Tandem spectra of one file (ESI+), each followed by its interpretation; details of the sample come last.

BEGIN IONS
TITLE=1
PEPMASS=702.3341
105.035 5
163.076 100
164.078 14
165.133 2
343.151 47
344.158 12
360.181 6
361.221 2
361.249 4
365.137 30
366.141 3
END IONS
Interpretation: Ranked ion formulas (unconfirmed): C40H46F2N3O6+ (score 0.84, explains 98%). If right, neutral C40H45F2N3O6, [M+H]+. RT 6.2 min.

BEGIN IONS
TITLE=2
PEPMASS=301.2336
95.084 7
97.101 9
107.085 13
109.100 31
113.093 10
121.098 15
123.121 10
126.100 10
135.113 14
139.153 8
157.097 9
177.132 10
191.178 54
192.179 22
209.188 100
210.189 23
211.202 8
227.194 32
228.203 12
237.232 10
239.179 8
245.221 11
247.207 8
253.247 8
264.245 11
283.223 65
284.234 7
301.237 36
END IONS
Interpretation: Neutral losses: H2O to 283.223. Small ions: 97.101 C7H13+. RT 6.0 min.

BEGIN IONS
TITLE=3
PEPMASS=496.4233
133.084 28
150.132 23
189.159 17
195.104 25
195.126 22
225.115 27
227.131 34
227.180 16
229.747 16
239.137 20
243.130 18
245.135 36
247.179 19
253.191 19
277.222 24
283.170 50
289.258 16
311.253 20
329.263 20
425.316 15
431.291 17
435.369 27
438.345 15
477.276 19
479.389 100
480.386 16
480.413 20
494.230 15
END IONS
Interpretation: Tentative composition C26H58NO7+. A better scan would help confirm this. Much of the strong signal is not assigned to this ion. RT 7.4 min.

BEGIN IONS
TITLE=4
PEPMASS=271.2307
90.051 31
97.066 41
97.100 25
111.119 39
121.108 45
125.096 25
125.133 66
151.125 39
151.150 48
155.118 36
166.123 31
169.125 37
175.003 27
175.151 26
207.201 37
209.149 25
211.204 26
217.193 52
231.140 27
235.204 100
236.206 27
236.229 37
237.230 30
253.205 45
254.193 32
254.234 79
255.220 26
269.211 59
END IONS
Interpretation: No confident match or formula. RT 5.8 min.

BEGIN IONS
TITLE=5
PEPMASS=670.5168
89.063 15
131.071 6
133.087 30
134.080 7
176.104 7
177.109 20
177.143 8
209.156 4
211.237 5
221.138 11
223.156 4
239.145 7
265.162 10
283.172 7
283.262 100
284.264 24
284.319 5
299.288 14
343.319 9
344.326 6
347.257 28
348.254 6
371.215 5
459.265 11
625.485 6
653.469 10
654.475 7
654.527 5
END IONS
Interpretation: Ion C35H73O11+, likely [M+H]+ of C35H72O11; structure open. What was isolated is the M+1 isotope of that ion. (p = 0.74). RT 7.6 min.

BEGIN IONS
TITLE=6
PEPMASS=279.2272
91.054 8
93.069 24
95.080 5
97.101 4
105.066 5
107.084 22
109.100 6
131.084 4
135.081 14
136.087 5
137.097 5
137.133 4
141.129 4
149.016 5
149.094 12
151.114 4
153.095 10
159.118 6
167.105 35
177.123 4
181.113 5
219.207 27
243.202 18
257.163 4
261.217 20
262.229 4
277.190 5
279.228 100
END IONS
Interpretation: Ranked ion formulas (unconfirmed): C13H31N2O4+ (score 0.20, explains 46%). Neutral losses: H2O to 261.217, C2H4O2 to 219.207. Small ions: 97.101 C7H13+. RT 7.3 min.

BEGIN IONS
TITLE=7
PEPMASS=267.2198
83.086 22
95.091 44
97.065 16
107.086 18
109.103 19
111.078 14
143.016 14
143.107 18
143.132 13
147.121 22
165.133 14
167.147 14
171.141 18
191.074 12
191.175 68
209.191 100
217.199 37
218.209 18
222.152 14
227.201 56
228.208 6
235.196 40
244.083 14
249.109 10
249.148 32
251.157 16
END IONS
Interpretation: Not annotated. RT 6.5 min.

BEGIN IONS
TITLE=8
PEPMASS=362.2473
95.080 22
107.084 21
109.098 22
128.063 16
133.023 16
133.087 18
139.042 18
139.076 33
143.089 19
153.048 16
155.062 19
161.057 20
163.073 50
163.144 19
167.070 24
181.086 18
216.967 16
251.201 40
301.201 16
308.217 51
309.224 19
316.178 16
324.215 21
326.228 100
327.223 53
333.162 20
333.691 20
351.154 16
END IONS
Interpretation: Neutral losses: 2 H2O to 326.228, 3 H2O to 308.217. RT 3.2 min.

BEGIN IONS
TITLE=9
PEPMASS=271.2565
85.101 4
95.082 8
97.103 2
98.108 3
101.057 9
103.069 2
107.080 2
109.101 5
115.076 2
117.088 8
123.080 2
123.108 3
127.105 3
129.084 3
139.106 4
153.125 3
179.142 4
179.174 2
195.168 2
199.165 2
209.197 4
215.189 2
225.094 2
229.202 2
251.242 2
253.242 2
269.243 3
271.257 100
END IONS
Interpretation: No annotation. RT 7.9 min.

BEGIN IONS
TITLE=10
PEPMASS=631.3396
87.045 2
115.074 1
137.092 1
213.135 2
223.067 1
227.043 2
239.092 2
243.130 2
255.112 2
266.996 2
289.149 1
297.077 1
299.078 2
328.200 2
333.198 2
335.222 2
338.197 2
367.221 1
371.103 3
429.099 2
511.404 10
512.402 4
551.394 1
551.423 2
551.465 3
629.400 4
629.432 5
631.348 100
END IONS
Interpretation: Small ions: 87.045 C4H7O2+. RT 8.3 min.

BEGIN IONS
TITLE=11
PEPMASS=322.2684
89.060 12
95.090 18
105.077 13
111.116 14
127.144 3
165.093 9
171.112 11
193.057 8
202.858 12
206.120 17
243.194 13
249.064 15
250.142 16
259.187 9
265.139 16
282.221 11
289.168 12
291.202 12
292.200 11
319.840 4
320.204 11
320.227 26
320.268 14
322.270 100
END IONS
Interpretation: Ion formula C18H37NNaO2+; adduct and structure open. This ion alone may not settle the call. RT 5.5 min.

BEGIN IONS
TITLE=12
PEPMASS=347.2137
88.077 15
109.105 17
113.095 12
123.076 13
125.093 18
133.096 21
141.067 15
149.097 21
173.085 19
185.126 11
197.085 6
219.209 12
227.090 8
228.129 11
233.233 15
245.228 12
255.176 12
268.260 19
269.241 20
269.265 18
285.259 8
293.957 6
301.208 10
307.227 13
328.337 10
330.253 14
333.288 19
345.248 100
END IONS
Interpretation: Neutral losses: CH2O2 to 301.208. Small ions: 133.096 C5H13N2O2+. RT 6.6 min.

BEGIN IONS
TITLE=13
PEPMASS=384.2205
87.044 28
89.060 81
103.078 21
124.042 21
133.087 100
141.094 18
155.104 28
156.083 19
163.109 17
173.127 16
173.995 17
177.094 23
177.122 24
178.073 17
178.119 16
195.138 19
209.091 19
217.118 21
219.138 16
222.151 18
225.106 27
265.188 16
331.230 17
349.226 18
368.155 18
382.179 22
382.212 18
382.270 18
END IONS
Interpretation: Small ions: 89.060 C4H9O2+, 87.044 C4H7O2+. RT 3.2 min.

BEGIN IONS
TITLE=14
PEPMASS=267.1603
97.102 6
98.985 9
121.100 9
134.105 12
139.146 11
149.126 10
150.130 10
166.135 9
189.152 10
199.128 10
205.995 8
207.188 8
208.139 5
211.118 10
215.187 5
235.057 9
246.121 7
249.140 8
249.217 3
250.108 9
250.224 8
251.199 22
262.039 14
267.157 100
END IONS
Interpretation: Tentative composition C15H23O4+. A better scan would help confirm this. RT 5.8 min.

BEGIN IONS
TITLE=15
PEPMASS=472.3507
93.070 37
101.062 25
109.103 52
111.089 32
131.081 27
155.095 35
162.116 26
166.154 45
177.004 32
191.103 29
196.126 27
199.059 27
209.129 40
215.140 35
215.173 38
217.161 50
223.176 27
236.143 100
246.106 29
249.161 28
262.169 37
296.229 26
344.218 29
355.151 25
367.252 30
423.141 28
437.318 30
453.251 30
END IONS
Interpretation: Small ions: 131.081 C5H11N2O2+, 93.070 C7H9+. RT 5.8 min.

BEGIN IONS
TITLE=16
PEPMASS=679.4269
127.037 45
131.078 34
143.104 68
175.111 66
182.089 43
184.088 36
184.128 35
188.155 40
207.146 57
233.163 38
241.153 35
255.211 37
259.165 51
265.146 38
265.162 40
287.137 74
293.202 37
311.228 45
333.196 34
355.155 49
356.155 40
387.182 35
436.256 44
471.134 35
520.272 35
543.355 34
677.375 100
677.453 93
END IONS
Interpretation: Tentative composition C32H64NaO13+. This ion alone may not settle the call. RT 5.7 min.

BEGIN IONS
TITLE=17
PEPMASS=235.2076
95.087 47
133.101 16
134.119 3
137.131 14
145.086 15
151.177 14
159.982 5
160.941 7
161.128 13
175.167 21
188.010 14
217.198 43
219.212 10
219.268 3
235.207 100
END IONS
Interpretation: Neutral losses: H2O to 217.198. RT 6.8 min.

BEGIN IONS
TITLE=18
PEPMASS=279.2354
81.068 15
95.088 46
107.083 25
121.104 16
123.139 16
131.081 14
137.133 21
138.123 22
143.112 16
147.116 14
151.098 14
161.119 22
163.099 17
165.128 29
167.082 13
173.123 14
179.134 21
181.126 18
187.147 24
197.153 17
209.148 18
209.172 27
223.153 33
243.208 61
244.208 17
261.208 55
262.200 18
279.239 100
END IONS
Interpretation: Unknown. RT 7.1 min.

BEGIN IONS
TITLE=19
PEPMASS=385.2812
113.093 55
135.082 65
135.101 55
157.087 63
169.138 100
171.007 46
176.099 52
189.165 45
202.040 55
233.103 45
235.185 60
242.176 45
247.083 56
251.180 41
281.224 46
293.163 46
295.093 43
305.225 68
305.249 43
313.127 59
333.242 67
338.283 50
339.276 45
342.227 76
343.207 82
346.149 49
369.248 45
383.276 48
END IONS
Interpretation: Neutral losses: CH2O2 to 339.276. Small ions: 135.101 C6H15O3+. RT 6.4 min.

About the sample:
Organism: Homo sapiens
MS platform: maXis
Preparation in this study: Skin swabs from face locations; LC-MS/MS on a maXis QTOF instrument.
Time: day 1, 0 hours after first use
Material: facial skin swab
Treatment: Colgate facial cleanser
Data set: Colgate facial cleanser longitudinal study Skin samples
Keywords: Facial cleanser, skin, temporal
